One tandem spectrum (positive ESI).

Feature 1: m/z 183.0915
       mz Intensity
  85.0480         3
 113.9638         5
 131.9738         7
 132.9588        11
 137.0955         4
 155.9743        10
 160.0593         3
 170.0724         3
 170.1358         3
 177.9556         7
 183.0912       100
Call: Likely inorganic or metal-containing ion. Estimated probability 0.80. Observed at 9.5 min.

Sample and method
Mass spectrometer: Q Exactive
Material: sewage sludge
Method: iterative inclusion list acquisition
Dataset: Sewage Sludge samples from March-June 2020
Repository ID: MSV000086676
